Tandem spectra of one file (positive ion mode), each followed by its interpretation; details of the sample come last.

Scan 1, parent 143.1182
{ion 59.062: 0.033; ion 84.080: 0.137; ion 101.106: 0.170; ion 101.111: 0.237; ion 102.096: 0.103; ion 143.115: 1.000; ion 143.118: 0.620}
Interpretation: Ion formula probably C7H15N2O+. This spectrum alone may not be enough to confirm it. Retention 15.9 min.

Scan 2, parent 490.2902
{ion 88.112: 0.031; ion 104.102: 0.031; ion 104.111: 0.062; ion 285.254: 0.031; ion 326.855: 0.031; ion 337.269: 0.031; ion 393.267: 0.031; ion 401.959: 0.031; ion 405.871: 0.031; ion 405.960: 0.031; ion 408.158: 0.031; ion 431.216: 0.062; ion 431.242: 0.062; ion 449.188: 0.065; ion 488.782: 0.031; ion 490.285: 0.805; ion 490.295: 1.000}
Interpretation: Neutral losses: C3H9N to 431.216. Ion formula probably C22H46NNaO7P+. Retention 2.0 min.

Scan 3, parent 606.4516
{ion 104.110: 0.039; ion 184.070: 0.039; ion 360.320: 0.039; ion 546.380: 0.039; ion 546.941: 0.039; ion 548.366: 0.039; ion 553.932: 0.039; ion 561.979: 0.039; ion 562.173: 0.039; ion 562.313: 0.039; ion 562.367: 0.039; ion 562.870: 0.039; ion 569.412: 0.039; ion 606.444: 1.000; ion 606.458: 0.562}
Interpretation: Ion formula probably C32H65NO7P+. Retention 6.0 min.

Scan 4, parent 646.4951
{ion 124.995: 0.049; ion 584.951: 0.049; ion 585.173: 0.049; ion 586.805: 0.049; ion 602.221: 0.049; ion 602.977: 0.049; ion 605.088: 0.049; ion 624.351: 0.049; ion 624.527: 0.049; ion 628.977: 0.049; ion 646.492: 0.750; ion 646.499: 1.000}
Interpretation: Ion formula probably C35H70N2O6P+. The selected precursor is its M+1 isotope peak. Retention 5.4 min.

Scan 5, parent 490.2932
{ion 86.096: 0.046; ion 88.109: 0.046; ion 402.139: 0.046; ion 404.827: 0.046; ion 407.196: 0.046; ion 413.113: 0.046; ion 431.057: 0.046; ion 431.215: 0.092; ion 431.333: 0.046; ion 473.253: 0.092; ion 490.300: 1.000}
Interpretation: Ion formula probably C22H46NNaO7P+. A better scan would help confirm this. Retention 2.0 min.

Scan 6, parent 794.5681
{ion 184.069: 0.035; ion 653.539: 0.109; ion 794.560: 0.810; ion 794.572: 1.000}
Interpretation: Ion formula probably C45H81NO8P+. Retention 12.4 min.

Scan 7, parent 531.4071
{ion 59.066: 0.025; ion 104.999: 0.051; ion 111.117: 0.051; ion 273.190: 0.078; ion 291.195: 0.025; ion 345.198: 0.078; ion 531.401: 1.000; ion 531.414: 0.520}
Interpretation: Peaks explained: 273.190 C15H29O2S+, 111.117 C8H15+, 104.999 C3H5O2S+. Likely formula C30H58O5S ([M+H]+, ion C30H59O5S+). (p = 0.74). Retention 7.3 min.
Ranked candidates for C30H58O5S [M+H]+: Didodecyl 3,3'-sulphinylbispropionate, CCCCCCCCCCCCOC(=O)CC[S+]([O-])CCC(=O)OCCCCCCCCCCCC: 46% | CCCCCCCCCCCCOC(=O)CCSCCC(=O)OCCCCCCC(O)CCCCC: 26% | none of these: 28%

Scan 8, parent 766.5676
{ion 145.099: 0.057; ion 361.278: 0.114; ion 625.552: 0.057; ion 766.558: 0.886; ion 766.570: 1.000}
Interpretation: Neutral losses: C2H8NO4P to 625.552. Ion formula probably C44H81NO7P+. (p = 0.81). Retention 13.4 min.

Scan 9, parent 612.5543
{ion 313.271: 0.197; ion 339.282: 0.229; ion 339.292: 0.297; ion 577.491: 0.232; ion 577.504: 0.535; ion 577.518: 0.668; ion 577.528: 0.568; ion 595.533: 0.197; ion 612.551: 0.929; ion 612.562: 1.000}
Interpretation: Neutral losses: H2O + NH3 to 577.518. Ion formula probably C37H74NO5+. Retention 13.7 min.

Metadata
Preparation in this study: Plasma lipid extraction; UPLC (ACQUITY H-Class) coupled to TripleTOF 5600 mass spectrometer.
This injection: run type: pooled QC
Dataset: Comparable plasma lipid changes in patients with high-grade cervical intraepithelial neoplasia and patients with cervical cancer
